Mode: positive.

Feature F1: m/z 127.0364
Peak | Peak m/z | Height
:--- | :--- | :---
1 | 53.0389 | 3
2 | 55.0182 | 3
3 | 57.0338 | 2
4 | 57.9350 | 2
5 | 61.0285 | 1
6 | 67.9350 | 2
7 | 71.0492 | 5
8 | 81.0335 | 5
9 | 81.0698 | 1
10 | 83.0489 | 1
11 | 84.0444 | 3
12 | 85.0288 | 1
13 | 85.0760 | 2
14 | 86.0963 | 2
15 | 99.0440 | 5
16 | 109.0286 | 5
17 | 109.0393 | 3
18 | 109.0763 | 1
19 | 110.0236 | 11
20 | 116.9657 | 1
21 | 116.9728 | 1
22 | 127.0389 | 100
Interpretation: Small ions: 85.0288 C4H5O2+, 71.0492 C4H7O+, 61.0285 C2H5O2+, 57.0338 C3H5O+, 55.0182 C3H3O+. It comes off at 254 s.

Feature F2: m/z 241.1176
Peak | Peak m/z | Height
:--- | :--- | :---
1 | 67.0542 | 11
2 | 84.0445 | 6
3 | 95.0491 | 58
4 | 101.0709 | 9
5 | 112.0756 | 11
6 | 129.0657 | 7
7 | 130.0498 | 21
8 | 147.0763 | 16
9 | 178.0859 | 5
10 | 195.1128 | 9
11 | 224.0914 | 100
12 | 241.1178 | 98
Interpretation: [M+H]+ of C11H16N2O4; a weak lead is CC=CC=CC(=O)NC(CCC(N)=O)C(=O)O or something close to it. Likely class: Carboxylic acids and derivatives. (p = 0.60). It comes off at 276 s.
Fragment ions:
m/z 67.0542 C5H7+
m/z 84.0445 C4H6NO+
m/z 95.0491 C6H7O+
m/z 101.0709 C4H9N2O+
m/z 112.0756 C6H10NO+
m/z 129.0657 C5H9N2O2+
m/z 130.0498 C5H8NO3+
m/z 147.0763 C5H11N2O3+ (C6H6O lost)
m/z 178.0859 C10H12NO2+ (CH5NO2 lost)
m/z 195.1128 C10H15N2O2+ (CH2O2 lost)
m/z 224.0914 C11H14NO4+ (NH3 lost)
m/z 241.1178 C11H17N2O4+ (precursor)
Ranked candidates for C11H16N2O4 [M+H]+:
CC=CC=CC(=O)NC(CCC(N)=O)C(=O)O, p=0.18
NC(=O)CCC(NC(=O)C1CC=CC1)C(=O)O, p=0.04
none of these, p=0.78

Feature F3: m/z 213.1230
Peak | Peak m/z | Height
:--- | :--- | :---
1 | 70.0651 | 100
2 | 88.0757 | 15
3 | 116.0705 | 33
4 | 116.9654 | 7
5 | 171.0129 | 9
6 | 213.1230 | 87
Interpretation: [M+H]+ of C10H16N2O3; a weak lead is Pro-Pro, O=C(O)C1CCCN1C(=O)C1CCCN1 or something close to it. Likely class: Carboxylic acids and derivatives. (p = 0.61). It comes off at 262 s.
Fragment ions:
m/z 70.0651 C4H8N+
m/z 88.0757 C4H10NO+
m/z 116.0705 C5H10NO2+ (C5H7NO lost)
m/z 213.1230 C10H17N2O3+ (precursor)
Ranked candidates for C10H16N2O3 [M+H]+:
Pro-Pro, O=C(O)C1CCCN1C(=O)C1CCCN1, p=0.61
none of these, p=0.39

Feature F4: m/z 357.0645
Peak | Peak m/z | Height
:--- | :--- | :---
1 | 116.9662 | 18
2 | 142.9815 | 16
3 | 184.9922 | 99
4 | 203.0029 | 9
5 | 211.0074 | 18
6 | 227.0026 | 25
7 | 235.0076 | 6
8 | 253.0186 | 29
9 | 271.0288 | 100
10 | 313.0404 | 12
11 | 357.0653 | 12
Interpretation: Losses from the precursor: C6H10O4 to 211.0074. Ranked ion formulas (unconfirmed): C10H14N4NaO9+ (86% of fragment height). If right, neutral C10H14N4O9, [M+Na]+. If C10H14N4NaO9+: fragment formulas: 271.0288 C6H8N4NaO7+, 253.0186 C6H6N4NaO6+, 227.0026 C4H4N4NaO6+, 142.9815 CH3O8+. It comes off at 253 s.

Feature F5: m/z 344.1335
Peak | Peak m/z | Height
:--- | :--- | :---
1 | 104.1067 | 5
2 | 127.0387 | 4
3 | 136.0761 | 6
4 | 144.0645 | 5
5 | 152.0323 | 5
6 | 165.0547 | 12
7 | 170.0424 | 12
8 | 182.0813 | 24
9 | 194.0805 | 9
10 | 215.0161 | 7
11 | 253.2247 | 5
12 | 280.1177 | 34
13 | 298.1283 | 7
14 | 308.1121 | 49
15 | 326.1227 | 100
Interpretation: [M+H]+ of C15H21NO8; probably N-Fructosyl tyrosine, O=C(O)C(Cc1ccc(O)cc1)NCC1(O)OC(CO)C(O)C1O or a near isomer. Likely class: Carboxylic acids and derivatives. (p = 0.75). It comes off at 267 s.
Fragment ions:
m/z 104.1067 C5H14NO+
m/z 127.0387 C6H7O3+
m/z 136.0761 C8H10NO+
m/z 144.0645 C6H10NO3+
m/z 165.0547 C9H9O3+
m/z 182.0813 C9H12NO3+
m/z 194.0805 C10H12NO3+
m/z 280.1177 C14H18NO5+ (CH2O2 + H2O lost)
m/z 298.1283 C14H20NO6+ (CH2O2 lost)
m/z 308.1121 C15H18NO6+ (2 H2O lost)
m/z 326.1227 C15H20NO7+ (H2O lost)
Ranked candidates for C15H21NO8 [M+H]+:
N-(1-deoxy-fructopyranos-1-yl)-tyrosine betaine, O=C(O)C(Cc1ccc(O)cc1)NCC1(O)OCC(O)C(O)C1O, p=0.15
N-Fructosyl tyrosine, O=C(O)C(Cc1ccc(O)cc1)NCC1(O)OC(CO)C(O)C1O, p=0.11
O=C(O)C(Cc1ccc(O)cc1)NCC(=O)C(O)C(O)C(O)CO, p=0.03
none of these, p=0.71

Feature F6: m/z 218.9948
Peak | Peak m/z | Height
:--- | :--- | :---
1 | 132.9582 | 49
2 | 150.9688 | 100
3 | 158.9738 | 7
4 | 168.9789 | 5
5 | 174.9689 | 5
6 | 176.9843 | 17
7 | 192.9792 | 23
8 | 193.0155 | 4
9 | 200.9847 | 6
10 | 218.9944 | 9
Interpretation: Reads as inorganic or metal-containing ion. (p = 0.80). It comes off at 255 s.

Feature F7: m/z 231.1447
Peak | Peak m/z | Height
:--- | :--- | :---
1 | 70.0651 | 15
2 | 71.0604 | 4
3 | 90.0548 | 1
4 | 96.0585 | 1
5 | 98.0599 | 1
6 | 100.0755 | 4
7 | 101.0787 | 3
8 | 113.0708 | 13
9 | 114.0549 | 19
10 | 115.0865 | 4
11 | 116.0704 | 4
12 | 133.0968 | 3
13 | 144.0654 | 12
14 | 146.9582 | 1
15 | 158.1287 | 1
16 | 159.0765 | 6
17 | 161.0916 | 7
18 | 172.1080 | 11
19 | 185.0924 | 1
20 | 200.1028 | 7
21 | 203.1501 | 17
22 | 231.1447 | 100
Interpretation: Likely formula C9H18N4O3 ([M+H]+, ion C9H19N4O3+). Likely class: Carboxylic acids and derivatives. (p = 0.84). It comes off at 261 s.
Fragment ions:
m/z 70.0651 C4H8N+
m/z 71.0604 C3H7N2+
m/z 90.0548 C3H8NO2+
m/z 98.0599 C5H8NO+
m/z 100.0755 C5H10NO+
m/z 113.0708 C5H9N2O+
m/z 114.0549 C5H8NO2+
m/z 115.0865 C5H11N2O+
m/z 116.0704 C5H10NO2+
m/z 133.0968 C5H13N2O2+ (C4H6N2O lost)
m/z 144.0654 C6H10NO3+ (C3H9N3 lost)
m/z 158.1287 C7H16N3O+ (C2H3NO2 lost)
m/z 159.0765 C6H11N2O3+ (C3H8N2 lost)
m/z 161.0916 C6H13N2O3+ (C3H6N2 lost)
m/z 172.1080 C7H14N3O2+ (C2H5NO lost)
m/z 185.0924 C8H13N2O3+ (CH6N2 lost)
m/z 200.1028 C8H14N3O3+ (CH5N lost)
m/z 203.1501 C8H19N4O2+ (CO lost)
m/z 231.1447 C9H19N4O3+ (precursor)
Ranked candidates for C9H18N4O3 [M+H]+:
CN=C(NC)NCCCC(NC=O)C(=O)O (in silico), p=0.14
none of these, p=0.86

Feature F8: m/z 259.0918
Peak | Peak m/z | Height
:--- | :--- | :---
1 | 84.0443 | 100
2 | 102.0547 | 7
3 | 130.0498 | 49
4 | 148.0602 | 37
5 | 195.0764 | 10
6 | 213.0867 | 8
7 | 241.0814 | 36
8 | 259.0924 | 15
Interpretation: [M+H-H2O]+ of C10H16N2O7; a weak lead is Glu-glu, NC(CCC(=O)O)C(=O)NC(CCC(=O)O)C(=O)O or something close to it. Likely class: Carboxylic acids and derivatives. (p = 0.54). It comes off at 281 s.
Fragment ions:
m/z 84.0443 C4H6NO+
m/z 102.0547 C4H8NO2+
m/z 130.0498 C5H8NO3+
m/z 148.0602 C5H10NO4+
m/z 195.0764 C9H11N2O3+ (CH2O2 + H2O lost)
m/z 213.0867 C9H13N2O4+ (CH2O2 lost)
m/z 241.0814 C10H13N2O5+ (H2O lost)
m/z 259.0924 C10H15N2O6+ (precursor)
Ranked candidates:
Glu-glu, NC(CCC(=O)O)C(=O)NC(CCC(=O)O)C(=O)O as [M+H-H2O]+, p=0.54
PyroGlu-Glu, O=C(O)CCC(NC(=O)C1CCC(=O)N1)C(=O)O as [M+H]+, p=0.17
.gamma.-Glutamyl-L-glutamic Acid, NC(CCC(=O)NC(CCC(=O)O)C(=O)O)C(=O)O as [M+H-H2O]+, p=0.08
none of these, p=0.21

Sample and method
Organism: Homo sapiens
Preparation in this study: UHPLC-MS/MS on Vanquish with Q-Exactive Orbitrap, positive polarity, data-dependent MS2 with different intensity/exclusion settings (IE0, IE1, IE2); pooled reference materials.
Sample metadata: method: LC-MS/MS positive, data-dependent MS2 setting IE0; material: cord serum
Dataset: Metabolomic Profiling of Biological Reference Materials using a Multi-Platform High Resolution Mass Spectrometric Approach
Tags: Metabolomics, Biofluid
